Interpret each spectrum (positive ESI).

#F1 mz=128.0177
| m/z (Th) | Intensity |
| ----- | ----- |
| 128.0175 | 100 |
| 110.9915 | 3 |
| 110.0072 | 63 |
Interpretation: Ion formula probably C2H7FNO2S+. Eluted at 8.9 min.
Chance of each structure for C2H6FNO2S [M+H]+: 33% 2-aminoethanesulfonyl fluoride, NCCS(=O)(=O)F | 67% none of these
Assigned peaks: 110.0072 C2H5FNOS+ loss of H2O | 110.9915 C2H4FO2S+ loss of NH3 | 128.0175 C2H7FNO2S+ precursor

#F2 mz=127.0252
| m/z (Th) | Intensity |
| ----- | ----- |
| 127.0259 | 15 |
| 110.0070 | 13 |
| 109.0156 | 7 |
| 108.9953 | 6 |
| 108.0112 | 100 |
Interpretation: C2H8NO3S+; most likely C2H7NO3S as [M+H]+. No structure assigned. What was isolated is the M+1 isotope of that ion. Eluted at 8.8 min.

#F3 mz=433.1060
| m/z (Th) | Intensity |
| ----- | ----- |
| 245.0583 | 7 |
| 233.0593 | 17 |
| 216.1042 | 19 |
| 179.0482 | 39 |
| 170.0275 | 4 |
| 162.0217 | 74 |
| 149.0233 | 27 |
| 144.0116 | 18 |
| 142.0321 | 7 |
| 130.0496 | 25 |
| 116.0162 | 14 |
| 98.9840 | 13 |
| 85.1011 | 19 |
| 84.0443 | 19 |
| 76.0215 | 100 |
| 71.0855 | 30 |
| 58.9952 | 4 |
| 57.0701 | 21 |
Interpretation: Formula candidates: C20H21N2O7S+ (score 0.45, explains 89%). Small ions: 130.0496 C5H8NO3+, 85.1011 C6H13+, 84.0443 C4H6NO+, 71.0855 C5H11+, 57.0701 C4H9+. Eluted at 8.8 min.

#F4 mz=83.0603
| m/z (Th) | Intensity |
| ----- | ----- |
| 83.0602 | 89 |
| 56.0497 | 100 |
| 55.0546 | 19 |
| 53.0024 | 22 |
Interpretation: C4H7N2+; most likely C4H6N2 as [M+H]+. No structure assigned. A better scan would help confirm this. Eluted at 9.7 min.
Chance of each structure for C4H6N2 [M+H]+: 28% Fomepizole, Cc1cn[nH]c1 | 6% 4-methylimidazole, Cc1cnc[nH]1 | 4% 1-Methylimidazole, Cn1ccnc1 | 62% none of these
Assigned peaks: 56.0497 C3H6N+ loss of HCN | 83.0602 C4H7N2+ precursor

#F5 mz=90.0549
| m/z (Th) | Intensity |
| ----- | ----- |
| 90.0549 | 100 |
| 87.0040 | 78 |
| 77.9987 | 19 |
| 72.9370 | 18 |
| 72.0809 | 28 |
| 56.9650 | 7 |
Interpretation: Ion formula C3H8NO2+; adduct and structure open. A better scan would help confirm this. Eluted at 9.5 min.

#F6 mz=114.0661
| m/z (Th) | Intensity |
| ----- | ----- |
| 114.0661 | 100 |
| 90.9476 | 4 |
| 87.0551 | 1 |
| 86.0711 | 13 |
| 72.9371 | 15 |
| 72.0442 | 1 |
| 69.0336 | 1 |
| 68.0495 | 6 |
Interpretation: Likely Creatinine, CN1CC(=O)NC1=N (C4H7N3O, [M+H]+). Eluted at 9.6 min.

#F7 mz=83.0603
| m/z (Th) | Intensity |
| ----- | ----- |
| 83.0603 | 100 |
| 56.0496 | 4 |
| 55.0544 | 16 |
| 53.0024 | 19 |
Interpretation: C4H7N2+; most likely C4H6N2 as [M+H]+. No structure assigned. Eluted at 9.1 min.

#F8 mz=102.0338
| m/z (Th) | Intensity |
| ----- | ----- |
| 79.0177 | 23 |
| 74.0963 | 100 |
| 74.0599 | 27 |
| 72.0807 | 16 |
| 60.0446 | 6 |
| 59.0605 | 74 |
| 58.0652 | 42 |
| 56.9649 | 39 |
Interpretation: Unassigned. Eluted at 9.2 min.

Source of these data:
Species: Mus musculus
Preparation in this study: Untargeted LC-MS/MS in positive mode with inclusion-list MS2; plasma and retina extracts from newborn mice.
This injection: material: retina; method: positive mode LC-MS/MS
Project: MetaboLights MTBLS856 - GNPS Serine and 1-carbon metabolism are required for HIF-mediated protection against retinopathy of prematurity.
